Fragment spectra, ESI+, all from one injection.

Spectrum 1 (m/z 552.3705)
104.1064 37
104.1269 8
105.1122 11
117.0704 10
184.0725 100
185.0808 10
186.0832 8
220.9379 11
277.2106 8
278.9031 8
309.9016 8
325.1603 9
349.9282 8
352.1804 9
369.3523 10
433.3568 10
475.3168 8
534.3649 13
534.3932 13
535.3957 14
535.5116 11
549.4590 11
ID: Tentative composition C27H55NO8P+. (p = 0.58). RT 7.3 min.
Peak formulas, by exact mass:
- 475.3168 = C25H48O6P+ loss of C2H7NO2
- 185.0808 = C9H13O4+
- 184.0725 = C5H15NO4P+
- 117.0704 = C9H9+
- 104.1064 = C5H14NO+

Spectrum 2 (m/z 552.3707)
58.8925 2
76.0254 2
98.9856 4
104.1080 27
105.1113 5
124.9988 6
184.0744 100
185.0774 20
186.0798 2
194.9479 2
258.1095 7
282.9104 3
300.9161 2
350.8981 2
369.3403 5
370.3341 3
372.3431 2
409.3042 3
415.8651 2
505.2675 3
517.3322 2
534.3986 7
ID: Tentative composition C27H55NO8P+. Class: Glycerophospholipids. (p = 0.58). RT 7.4 min.
Peak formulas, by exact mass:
- 124.9988 = C2H6O4P+
- 104.1080 = C5H14NO+
- 98.9856 = H4O4P+

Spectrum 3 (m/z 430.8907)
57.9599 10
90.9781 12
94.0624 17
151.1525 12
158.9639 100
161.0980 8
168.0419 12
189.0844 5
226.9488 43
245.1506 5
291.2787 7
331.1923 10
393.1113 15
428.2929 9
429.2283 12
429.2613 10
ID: Likely inorganic or metal-containing ion. This scan alone may not settle the call. (p = 0.78). RT 9.2 min.

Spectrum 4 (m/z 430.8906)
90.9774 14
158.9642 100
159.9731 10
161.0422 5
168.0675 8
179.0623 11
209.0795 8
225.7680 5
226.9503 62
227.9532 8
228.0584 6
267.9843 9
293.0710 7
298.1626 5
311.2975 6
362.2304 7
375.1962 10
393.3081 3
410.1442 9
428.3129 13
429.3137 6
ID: Likely inorganic or metal-containing ion. (p = 0.80). RT 9.7 min.

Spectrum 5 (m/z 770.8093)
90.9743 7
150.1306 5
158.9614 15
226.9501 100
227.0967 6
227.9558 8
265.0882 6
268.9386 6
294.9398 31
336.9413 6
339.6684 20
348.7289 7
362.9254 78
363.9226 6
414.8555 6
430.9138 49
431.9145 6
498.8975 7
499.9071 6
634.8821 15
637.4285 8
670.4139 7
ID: Reads as salt cluster ion (C9H11O22PNa10K+). (p = 0.65). RT 9.8 min.

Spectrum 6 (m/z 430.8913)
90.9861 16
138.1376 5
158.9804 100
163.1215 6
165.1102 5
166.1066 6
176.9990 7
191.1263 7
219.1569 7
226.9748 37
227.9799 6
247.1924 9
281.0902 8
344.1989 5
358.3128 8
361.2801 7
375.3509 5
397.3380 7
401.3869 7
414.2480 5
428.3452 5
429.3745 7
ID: Likely inorganic or metal-containing ion. This scan alone may not settle the call. (p = 0.78). RT 10.3 min.

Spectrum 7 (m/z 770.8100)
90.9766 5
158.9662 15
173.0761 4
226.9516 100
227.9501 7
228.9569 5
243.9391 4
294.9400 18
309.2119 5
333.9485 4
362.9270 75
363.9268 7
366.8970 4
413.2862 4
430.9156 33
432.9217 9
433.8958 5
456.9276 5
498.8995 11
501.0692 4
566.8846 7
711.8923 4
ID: Reads as salt cluster ion (C9H11O22PNa10K+). (p = 0.65). RT 10.3 min.

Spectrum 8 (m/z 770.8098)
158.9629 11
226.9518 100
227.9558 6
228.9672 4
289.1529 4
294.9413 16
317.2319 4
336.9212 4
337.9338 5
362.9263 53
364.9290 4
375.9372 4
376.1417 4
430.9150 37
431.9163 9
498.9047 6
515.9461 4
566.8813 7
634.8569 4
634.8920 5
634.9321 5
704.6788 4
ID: Reads as salt cluster ion (C9H11O22PNa10K+). (p = 0.65). RT 10.4 min.

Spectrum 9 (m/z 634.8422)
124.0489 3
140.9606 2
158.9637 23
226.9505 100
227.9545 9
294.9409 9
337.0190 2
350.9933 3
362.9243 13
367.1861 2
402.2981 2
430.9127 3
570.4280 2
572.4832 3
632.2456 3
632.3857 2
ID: Likely inorganic or metal-containing ion. (p = 0.80). RT 10.8 min.

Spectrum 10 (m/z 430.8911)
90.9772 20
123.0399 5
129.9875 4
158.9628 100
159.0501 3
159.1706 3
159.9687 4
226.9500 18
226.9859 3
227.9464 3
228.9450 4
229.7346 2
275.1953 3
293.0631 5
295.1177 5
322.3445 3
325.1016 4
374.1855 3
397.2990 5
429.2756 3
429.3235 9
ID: Likely inorganic or metal-containing ion. (p = 0.80). RT 11.3 min.

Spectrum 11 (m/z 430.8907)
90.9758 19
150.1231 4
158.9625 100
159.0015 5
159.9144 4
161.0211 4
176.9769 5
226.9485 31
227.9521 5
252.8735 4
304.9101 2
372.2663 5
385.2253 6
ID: Likely inorganic or metal-containing ion. (p = 0.80). RT 11.4 min.

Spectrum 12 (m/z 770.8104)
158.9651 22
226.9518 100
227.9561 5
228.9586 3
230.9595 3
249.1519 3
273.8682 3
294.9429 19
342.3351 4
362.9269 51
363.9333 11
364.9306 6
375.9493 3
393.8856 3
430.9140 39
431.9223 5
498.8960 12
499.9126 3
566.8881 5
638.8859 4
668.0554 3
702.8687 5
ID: Reads as salt cluster ion (C9H11O22PNa10K+). (p = 0.65). RT 11.5 min.

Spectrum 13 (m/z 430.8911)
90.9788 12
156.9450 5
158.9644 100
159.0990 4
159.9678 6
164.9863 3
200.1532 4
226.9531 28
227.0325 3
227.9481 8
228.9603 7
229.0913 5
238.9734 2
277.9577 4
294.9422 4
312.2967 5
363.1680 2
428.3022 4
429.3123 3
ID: Likely inorganic or metal-containing ion. (p = 0.80). RT 11.9 min.

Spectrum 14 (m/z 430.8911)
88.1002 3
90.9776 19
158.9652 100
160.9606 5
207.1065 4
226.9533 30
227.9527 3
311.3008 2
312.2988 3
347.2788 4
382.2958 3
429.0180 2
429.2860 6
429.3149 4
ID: Likely inorganic or metal-containing ion. (p = 0.80). RT 11.9 min.

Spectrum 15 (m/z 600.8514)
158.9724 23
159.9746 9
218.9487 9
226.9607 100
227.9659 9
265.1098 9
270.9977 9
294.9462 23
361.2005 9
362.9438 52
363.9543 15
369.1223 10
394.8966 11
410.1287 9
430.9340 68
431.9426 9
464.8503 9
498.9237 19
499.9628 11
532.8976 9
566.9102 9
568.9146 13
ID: Likely inorganic or metal-containing ion. This scan alone may not settle the call. (p = 0.76). RT 12.6 min.

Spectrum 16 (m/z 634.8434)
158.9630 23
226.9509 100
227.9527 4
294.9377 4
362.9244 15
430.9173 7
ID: Likely inorganic or metal-containing ion. (p = 0.80). RT 13.0 min.

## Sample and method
Species named by the depositors: Scleractinia
Instrument: maXis
Preparation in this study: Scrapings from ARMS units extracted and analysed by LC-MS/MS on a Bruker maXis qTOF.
Material: ARMS unit scrapings
Method: maXis qTOF LC-MS
Setting: coral reef with pH gradient, Papua New Guinea
Title: Papua New Guinea pH gradient ARMS
